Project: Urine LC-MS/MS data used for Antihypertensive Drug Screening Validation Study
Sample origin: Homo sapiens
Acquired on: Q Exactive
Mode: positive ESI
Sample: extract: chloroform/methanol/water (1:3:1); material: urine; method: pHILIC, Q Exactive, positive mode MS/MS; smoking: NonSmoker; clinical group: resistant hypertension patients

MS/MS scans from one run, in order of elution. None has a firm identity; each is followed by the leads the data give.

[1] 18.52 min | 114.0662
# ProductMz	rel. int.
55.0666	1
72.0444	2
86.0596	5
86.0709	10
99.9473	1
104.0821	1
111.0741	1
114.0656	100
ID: Fragments with one fitting formula: 86.0709 C3H8N3+, 86.0596 C4H8NO+, 72.0444 C3H6NO+.

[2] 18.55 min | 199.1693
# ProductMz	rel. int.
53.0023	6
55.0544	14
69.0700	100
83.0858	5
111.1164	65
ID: Fragments with one fitting formula: 111.1164 C8H15+, 83.0858 C6H11+, 69.0700 C5H9+, 55.0544 C4H7+.

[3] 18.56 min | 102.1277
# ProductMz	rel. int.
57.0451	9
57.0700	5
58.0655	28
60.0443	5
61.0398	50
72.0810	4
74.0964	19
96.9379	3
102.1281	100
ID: Fragments with one fitting formula: 74.0964 C4H12N+, 72.0810 C4H10N+, 58.0655 C3H8N+, 57.0700 C4H9+.

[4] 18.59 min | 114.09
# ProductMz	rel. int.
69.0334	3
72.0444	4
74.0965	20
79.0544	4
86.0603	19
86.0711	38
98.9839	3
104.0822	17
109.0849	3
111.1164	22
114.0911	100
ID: Fragments with one fitting formula: 86.0711 C3H8N3+, 86.0603 C4H8NO+, 74.0965 C4H12N+, 72.0444 C3H6NO+, 69.0334 C4H5O+.

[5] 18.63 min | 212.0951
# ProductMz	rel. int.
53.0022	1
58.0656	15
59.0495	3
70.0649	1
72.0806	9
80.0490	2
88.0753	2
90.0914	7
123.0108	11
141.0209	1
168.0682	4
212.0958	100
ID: Fragments with one fitting formula: 90.0914 C4H12NO+, 88.0753 C4H10NO+, 80.0490 C5H6N+, 72.0806 C4H10N+, 59.0495 C3H7O+, 58.0656 C3H8N+.

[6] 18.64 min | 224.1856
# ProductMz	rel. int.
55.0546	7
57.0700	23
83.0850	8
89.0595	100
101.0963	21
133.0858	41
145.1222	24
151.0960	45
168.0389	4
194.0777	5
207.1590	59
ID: Unknown.

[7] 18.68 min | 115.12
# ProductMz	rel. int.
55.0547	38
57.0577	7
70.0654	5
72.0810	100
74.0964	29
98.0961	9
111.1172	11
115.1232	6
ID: Unassigned.

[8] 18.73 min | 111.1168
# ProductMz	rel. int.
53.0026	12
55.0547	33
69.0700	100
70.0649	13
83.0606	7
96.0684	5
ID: Fragments with one fitting formula: 69.0700 C5H9+, 55.0547 C4H7+.

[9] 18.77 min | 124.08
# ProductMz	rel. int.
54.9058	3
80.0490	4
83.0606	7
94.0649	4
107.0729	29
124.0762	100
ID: Unassigned.

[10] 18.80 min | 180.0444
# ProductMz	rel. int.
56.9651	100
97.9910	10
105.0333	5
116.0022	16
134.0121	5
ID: Reads as calcium adduct ion (CaC6H10N3O+). Confidence 0.90.

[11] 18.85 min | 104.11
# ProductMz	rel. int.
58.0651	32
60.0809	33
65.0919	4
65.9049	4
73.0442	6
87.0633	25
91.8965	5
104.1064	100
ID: Not annotated.

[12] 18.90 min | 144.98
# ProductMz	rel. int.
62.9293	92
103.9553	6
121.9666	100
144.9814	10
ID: Reads as inorganic or metal-containing ion. Confidence 0.80.

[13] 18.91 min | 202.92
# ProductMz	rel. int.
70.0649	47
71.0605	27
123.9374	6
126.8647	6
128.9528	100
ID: No confident match or formula.

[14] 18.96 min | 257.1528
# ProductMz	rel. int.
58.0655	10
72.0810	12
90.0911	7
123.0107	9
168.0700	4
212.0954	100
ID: Fragments with one fitting formula: 90.0911 C4H12NO+, 72.0810 C4H10N+, 58.0655 C3H8N+.

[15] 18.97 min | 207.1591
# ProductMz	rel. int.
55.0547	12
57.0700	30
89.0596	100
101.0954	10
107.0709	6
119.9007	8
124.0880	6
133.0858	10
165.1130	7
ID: Fragments with one fitting formula: 165.1130 C8H13N4+, 133.0858 C6H13O3+, 89.0596 C4H9O2+, 57.0700 C4H9+.

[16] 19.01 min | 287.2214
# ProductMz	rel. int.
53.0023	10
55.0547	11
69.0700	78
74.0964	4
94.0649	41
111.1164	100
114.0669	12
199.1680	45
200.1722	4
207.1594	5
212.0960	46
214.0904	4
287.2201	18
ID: Fragments with one fitting formula: 111.1164 C8H15+, 94.0649 C6H8N+, 69.0700 C5H9+, 55.0547 C4H7+.
